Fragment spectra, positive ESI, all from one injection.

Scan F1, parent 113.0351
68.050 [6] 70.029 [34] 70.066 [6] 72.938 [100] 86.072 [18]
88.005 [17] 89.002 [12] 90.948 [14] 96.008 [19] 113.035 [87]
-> Composition C4H5N2O2+; not identified further. This scan alone may not settle the call. Much of the strong signal is not assigned to this ion. Elutes at 6.5 min.

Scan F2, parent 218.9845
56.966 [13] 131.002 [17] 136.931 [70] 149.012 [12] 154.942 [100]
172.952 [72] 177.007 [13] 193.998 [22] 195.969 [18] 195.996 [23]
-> Reads as inorganic or metal-containing ion. This scan alone may not settle the call. Estimated probability 0.78. Elutes at 6.5 min.

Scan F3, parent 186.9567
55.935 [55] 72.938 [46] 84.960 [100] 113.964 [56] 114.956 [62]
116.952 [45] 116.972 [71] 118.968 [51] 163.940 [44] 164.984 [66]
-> Reads as inorganic or metal-containing ion. Estimated probability 0.80. Elutes at 6.5 min.

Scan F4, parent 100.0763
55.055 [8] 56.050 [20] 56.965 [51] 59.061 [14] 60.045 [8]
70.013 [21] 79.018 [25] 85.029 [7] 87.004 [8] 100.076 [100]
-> Ion formula probably C5H10NO+. This scan alone may not settle the call. Elutes at 6.3 min.

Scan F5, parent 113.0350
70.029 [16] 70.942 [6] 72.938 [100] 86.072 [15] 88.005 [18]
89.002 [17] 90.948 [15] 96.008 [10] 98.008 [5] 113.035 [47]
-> Composition C4H5N2O2+; not identified further. Much of the strong signal is not assigned to this ion. Elutes at 6.3 min.

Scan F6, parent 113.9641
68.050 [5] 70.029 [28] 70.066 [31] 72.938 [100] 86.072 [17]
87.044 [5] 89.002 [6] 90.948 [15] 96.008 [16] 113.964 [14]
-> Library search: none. Formula: undetermined. Elutes at 6.5 min.

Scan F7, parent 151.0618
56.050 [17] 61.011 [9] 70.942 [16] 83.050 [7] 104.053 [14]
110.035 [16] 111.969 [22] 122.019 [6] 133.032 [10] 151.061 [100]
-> Ion formula probably C6H7N4O+. Elutes at 6.6 min.

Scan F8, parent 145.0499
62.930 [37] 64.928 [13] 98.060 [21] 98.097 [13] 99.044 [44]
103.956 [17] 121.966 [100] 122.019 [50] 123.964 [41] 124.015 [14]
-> Composition C6H9O4+; not identified further. Much of the strong signal is not assigned to this ion. Elutes at 6.4 min.

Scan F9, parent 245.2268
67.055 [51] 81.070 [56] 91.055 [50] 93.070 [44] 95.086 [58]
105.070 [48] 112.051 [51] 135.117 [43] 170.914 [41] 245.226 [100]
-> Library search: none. Formula: undetermined. By mass alone: 135.117 C10H15+, 105.070 C8H9+, 95.086 C7H11+, 93.070 C7H9+, 91.055 C7H7+, 81.070 C6H9+, 67.055 C5H7+. Elutes at 6.6 min.

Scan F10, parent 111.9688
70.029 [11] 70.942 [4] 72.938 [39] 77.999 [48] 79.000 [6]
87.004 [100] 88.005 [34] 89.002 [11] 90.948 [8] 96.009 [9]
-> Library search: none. Formula: undetermined. Elutes at 6.3 min.

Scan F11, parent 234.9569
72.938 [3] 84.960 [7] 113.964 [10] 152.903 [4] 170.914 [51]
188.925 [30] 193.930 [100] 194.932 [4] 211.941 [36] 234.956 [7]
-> Reads as inorganic or metal-containing ion. Estimated probability 0.80. Elutes at 6.4 min.

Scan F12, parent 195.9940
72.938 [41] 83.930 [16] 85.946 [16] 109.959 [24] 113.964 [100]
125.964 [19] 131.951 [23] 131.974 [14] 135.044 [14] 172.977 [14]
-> Reads as inorganic or metal-containing ion. Estimated probability 0.80. Elutes at 6.3 min.

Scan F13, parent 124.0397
53.039 [1](C4H5+ (loss of C2HNO2)) 78.034 [6](C5H4N+ (loss of CH2O2)) 80.050 [31](C5H6N+ (loss of CO2)) 81.053 [1] 81.070 [1]
84.960 [27] 95.049 [4] 96.045 [10](C5H6NO+ (loss of CO)) 106.029 [2](C6H4NO+ (loss of H2O)) 124.039 [100](precursor)
-> [M+H]+ of C6H5NO2; probably nicotinic acid, O=C(O)c1cccnc1 or a near isomer. Likely class: Pyridines and derivatives. Estimated probability 0.72. Elutes at 6.5 min.
Chance of each structure for C6H5NO2 [M+H]+: nicotinic acid, O=C(O)c1cccnc1, p=0.45; none of these, p=0.55

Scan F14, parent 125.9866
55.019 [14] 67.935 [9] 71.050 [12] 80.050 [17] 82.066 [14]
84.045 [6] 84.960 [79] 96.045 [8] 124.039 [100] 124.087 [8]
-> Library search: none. Formula: undetermined. Elutes at 6.5 min.

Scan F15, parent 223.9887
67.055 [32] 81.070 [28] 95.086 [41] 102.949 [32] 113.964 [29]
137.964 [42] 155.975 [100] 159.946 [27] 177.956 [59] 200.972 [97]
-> Reads as inorganic or metal-containing ion. This scan alone may not settle the call. Estimated probability 0.78. Elutes at 6.6 min.

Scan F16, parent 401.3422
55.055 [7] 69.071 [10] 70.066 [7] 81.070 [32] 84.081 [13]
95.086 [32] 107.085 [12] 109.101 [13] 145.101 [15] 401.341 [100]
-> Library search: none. Formula: undetermined. By mass alone: 145.101 C11H13+, 109.101 C8H13+, 107.085 C8H11+, 95.086 C7H11+, 84.081 C5H10N+, 81.070 C6H9+, 70.066 C4H8N+, 69.071 C5H9+, 55.055 C4H7+. Elutes at 6.4 min.

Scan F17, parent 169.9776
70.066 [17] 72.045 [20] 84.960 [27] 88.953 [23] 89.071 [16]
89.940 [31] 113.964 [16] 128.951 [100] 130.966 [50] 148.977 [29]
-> Reads as inorganic or metal-containing ion. Estimated probability 0.80. Elutes at 6.4 min.

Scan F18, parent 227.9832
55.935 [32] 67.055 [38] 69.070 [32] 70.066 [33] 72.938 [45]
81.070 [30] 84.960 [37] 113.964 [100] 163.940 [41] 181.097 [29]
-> Reads as iron adduct ion (FeC6H8N2O4+). This scan alone may not settle the call. Estimated probability 0.80. Elutes at 6.4 min.

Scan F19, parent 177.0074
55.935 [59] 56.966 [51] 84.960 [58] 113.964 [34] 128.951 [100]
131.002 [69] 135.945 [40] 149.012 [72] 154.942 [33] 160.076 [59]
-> Reads as iron adduct ion (FeC2H9N4O2+). Estimated probability 0.87. Elutes at 6.5 min.

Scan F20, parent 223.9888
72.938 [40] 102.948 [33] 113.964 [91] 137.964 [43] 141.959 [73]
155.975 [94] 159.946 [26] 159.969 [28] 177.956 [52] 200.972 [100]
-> Reads as inorganic or metal-containing ion. Estimated probability 0.80. Elutes at 6.4 min.

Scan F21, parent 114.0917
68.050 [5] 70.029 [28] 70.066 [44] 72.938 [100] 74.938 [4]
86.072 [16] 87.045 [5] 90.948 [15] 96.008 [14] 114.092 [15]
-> C6H12NO+; most likely C6H11NO as [M+H]+. No structure assigned. Elutes at 6.4 min.

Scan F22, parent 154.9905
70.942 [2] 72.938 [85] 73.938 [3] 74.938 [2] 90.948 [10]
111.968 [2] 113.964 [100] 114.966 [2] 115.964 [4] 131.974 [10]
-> Reads as inorganic or metal-containing ion. Estimated probability 0.80. Elutes at 6.5 min.

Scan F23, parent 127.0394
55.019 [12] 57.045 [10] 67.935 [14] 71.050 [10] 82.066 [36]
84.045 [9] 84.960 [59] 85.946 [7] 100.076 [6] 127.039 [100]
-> Ion formula probably C6H7O3+. This ion alone may not settle the call. Elutes at 6.4 min.

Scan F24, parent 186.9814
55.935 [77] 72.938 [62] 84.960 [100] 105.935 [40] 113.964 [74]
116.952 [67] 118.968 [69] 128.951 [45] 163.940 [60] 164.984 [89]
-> Reads as inorganic or metal-containing ion. Estimated probability 0.80. Elutes at 6.5 min.

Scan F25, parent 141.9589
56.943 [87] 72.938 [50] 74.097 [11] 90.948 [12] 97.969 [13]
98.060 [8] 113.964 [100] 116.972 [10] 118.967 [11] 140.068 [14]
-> Reads as iron adduct ion (FeC3H4NO2+). Estimated probability 0.97. Elutes at 6.4 min.

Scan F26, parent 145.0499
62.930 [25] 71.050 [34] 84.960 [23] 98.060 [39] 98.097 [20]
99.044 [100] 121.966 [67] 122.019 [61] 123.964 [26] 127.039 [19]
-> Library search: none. Formula: undetermined. Mass differences fit H2O to 127.039, CH2O2 to 99.044, C2H2O3 to 71.050. By mass alone: 99.044 C5H7O2+, 71.050 C4H7O+. Elutes at 6.6 min.

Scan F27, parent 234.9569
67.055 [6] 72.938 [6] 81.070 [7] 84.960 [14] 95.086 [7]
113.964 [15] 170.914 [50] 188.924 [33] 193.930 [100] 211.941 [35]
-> Reads as inorganic or metal-containing ion. Estimated probability 0.80. Elutes at 6.6 min.

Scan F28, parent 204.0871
55.935 [22] 60.045 [100](C2H6NO+ (loss of C6H8O4)) 84.045 [26](C4H6NO+ (loss of C4H8O4)) 84.960 [18] 91.055 [25](C7H7+ (loss of CH7NO5))
93.070 [22](C7H9+ (loss of CH5NO5)) 113.964 [19] 126.055 [29](C6H8NO2+ (loss of C2H6O3)) 128.951 [25] 138.055 [26](C7H8NO2+ (loss of CH6O3))
-> Ion formula probably C8H14NO5+. Estimated probability 0.79. Elutes at 6.5 min.
Chance of each structure for C8H13NO5 [M+H]+: 2-Acetamidoglucal, CC(=O)NC1=COC(CO)C(O)C1O, p=0.06; CC1=NC2C(O1)OC(CO)C(O)C2O, p=0.04; none of these, p=0.90

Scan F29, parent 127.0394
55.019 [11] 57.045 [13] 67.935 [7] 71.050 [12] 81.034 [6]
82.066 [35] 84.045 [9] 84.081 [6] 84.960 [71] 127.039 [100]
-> Composition C6H7O3+; not identified further. This ion alone may not settle the call. Elutes at 6.6 min.

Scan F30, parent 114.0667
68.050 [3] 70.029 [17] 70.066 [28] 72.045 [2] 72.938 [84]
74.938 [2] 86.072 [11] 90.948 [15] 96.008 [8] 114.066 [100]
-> Ion formula probably C4H8N3O+. Elutes at 6.3 min.

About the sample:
Species: Mus musculus
Acquired on: Q Exactive Plus
Treatment: vehicle
Intestine segment position: C
Time: 10 days of treatment
Material: large intestine tissue
Health: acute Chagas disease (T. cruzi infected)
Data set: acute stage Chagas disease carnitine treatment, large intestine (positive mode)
